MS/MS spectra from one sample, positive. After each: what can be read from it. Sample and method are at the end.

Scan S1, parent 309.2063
277.216,100%
81.070,61% <C6H9+>
93.070,56% <C7H9+>
67.055,51% <C5H7+>
95.086,49% <C7H11+>
95.049,38% <C6H7O+>
107.086,38% <C8H11+>
69.070,36% <C5H9+>
121.101,36%
79.054,33% <C6H7+>
109.101,31% <C8H13+>
83.086,31% <C6H11+>
55.055,29% <C4H7+>
71.086,28% <C5H11+>
133.101,27%
147.117,27%
135.117,26%
119.086,26% <C9H11+>
105.070,24% <C8H9+>
99.081,24% <C6H11O+>
151.112,24% <C10H15O+>
97.101,22% <C7H13+>
139.112,20% <C9H15O+>
161.133,19% <C12H17+>
91.054,19% <C7H7+>
83.049,17% <C5H7O+>
125.096,17% <C8H13O+>
149.133,16% <C11H17+>
193.123,16% <C12H17O2+>
165.128,16% <C11H17O+>
291.196,16% <C18H27O3+>
97.065,16% <C6H9O+>
137.096,15% <C9H13O+>
111.081,15% <C7H11O+>
259.206,13%
123.117,12% <C9H15+>
-> Composition C18H29O4+; not identified further. Confidence 1.00. RT = 6.4 min

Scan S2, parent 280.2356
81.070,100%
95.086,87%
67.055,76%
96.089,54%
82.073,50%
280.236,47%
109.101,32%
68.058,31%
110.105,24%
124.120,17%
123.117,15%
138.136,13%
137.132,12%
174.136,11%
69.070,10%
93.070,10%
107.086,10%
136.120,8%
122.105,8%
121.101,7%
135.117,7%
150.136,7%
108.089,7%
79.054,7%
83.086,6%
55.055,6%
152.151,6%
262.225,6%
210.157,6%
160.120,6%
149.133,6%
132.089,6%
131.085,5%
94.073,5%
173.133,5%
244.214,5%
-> Composition C18H31O2+; not identified further. Likely class: Fatty Acyls. The selected precursor is its M+1 isotope peak. Confidence 0.98. RT = 6.5 min

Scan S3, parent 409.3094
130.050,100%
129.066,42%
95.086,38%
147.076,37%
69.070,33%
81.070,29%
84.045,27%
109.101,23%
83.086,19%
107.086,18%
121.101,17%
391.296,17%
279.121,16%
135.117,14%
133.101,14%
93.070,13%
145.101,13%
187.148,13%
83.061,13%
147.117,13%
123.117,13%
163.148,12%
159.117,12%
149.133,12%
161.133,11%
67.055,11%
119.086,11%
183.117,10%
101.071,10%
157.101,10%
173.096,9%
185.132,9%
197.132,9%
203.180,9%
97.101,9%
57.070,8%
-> Ranked ion formulas (unconfirmed): C20H45N2O4S+ (92% of fragment height). Top candidate: [M+H]+ of C20H44N2O4S. Assuming C20H45N2O4S+: fragment formulas: 203.180 C15H23+, 197.132 C15H17+, 187.148 C14H19+, 183.117 C14H15+, 173.096 C12H13O+, 163.148 C12H19+, 161.133 C12H17+, 159.117 C12H15+, 157.101 C12H13+, 149.133 C11H17+, 147.076 C5H11N2O3+, 145.101 C11H13+, 130.050 C5H8NO3+, 129.066 C5H9N2O2+, 123.117 C9H15+, 119.086 C9H11+, 109.101 C8H13+, 107.086 C8H11+, 101.071 C4H9N2O+, 97.101 C7H13+, 95.086 C7H11+, 93.070 C7H9+, 84.045 C4H6NO+, 83.086 C6H11+, 83.061 C4H7N2+, 81.070 C6H9+, 69.070 C5H9+, 67.055 C5H7+, 57.070 C4H9+. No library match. RT = 6.5 min

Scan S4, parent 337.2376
83.086,100% <C6H11+>
305.211,48% <C19H29O3+>
55.055,35% <C4H7+>
81.070,34% <C6H9+>
115.112,30% <C7H15O+>
95.086,29% <C7H11+>
147.081,24% <C10H11O+>
221.118,19% <C13H17O3+>
67.055,16% <C5H7+>
69.070,16% <C5H9+>
337.238,15% <C20H33O4+ (precursor)>
93.070,15% <C7H9+>
221.153,15% <C14H21O2+>
161.096,14% <C11H13O+>
109.101,12% <C8H13+>
319.227,12% <C20H31O3+>
105.070,12% <C8H9+>
79.055,12% <C6H7+>
119.086,11% <C9H11+>
273.184,11% <C18H25O2+>
133.101,11%
287.200,10% <C19H27O2+>
107.086,10% <C8H11+>
97.101,10% <C7H13+>
177.128,10% <C12H17O+>
143.086,10% <C11H11+>
121.101,9%
309.244,9%
125.096,9% <C8H13O+>
245.191,9% <C17H25O+>
107.049,8% <C7H7O+>
189.091,8%
111.081,8% <C7H11O+>
163.112,8% <C11H15O+>
175.111,7% <C12H15O+>
161.132,7% <C12H17+>
-> Composition C20H33O4+; not identified further. A better scan would help confirm this. Confidence 0.97. RT = 6.5 min

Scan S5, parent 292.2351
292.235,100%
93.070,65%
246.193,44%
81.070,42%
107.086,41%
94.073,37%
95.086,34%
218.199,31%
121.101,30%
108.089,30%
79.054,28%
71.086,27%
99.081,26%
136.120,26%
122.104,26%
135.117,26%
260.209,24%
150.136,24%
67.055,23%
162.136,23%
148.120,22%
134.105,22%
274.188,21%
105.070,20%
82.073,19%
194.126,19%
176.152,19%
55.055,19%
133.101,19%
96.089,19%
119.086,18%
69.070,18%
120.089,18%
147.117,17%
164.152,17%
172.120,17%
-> Composition C19H31O2+; not identified further. The selected precursor is its M+1 isotope peak. RT = 6.6 min

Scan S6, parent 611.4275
317.209,100% <C18H30NaO3+>
98.060,20%
74.060,16%
83.049,16% <C5H7O+>
135.117,16%
107.085,11% <C8H11+>
121.101,9%
116.071,9%
159.117,9% <C12H15+>
133.101,9%
93.070,8% <C7H9+>
81.070,7% <C6H9+>
147.117,7%
95.085,7% <C7H11+>
145.101,7% <C11H13+>
119.086,6% <C9H11+>
109.101,6% <C8H13+>
136.120,6%
95.049,6% <C6H7O+>
105.070,6% <C8H9+>
189.163,5% <C14H21+>
198.112,5%
201.164,5% <C15H21+>
173.133,5% <C13H17+>
175.148,5% <C13H19+>
123.117,5% <C9H15+>
67.055,4% <C5H7+>
55.055,4% <C4H7+>
187.148,4% <C14H19+>
493.351,4%
79.054,4%
296.246,4%
121.065,4%
137.133,4%
171.117,4%
160.120,4%
-> Tentative composition C36H60NaO6+. Another ion of the same compound would help confirm this. Confidence 0.67. RT = 6.6 min

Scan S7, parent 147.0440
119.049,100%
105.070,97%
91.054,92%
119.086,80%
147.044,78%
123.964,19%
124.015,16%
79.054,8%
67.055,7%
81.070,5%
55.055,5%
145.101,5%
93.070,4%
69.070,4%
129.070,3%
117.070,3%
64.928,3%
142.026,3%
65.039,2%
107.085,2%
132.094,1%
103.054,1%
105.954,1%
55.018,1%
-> Composition C9H7O2+; not identified further. RT = 6.7 min

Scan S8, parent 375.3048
375.305,100% <C28H39+ (precursor)>
223.148,18% <C17H19+>
157.101,17% <C12H13+>
221.133,14% <C17H17+>
249.164,14% <C19H21+>
209.132,11% <C16H17+>
195.117,11% <C15H15+>
69.070,9% <C5H9+>
95.086,7% <C7H11+>
211.148,6% <C16H19+>
197.133,6% <C15H17+>
109.101,5% <C8H13+>
83.086,5% <C6H11+>
235.148,5% <C18H19+>
81.070,5% <C6H9+>
183.117,4% <C14H15+>
250.171,4% <C19H22+•>
291.210,4% <C22H27+>
251.179,4% <C19H23+>
123.117,4% <C9H15+>
207.117,3% <C16H15+>
55.055,3% <C4H7+>
360.281,3% <C27H36+•>
277.195,3% <C21H25+>
97.101,3% <C7H13+>
263.179,3% <C20H23+>
107.086,3% <C8H11+>
171.117,3% <C13H15+>
159.117,3% <C12H15+>
237.164,3% <C18H21+>
225.164,2% <C17H21+>
261.164,2% <C20H21+>
121.101,2%
149.132,2% <C11H17+>
305.228,2%
169.101,2% <C13H13+>
-> Tentative composition C28H39+. A better scan would help confirm this. Confidence 0.74. RT = 6.7 min

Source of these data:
Source given for the study: environmental samples
Mass spectrometer: Q Exactive
Study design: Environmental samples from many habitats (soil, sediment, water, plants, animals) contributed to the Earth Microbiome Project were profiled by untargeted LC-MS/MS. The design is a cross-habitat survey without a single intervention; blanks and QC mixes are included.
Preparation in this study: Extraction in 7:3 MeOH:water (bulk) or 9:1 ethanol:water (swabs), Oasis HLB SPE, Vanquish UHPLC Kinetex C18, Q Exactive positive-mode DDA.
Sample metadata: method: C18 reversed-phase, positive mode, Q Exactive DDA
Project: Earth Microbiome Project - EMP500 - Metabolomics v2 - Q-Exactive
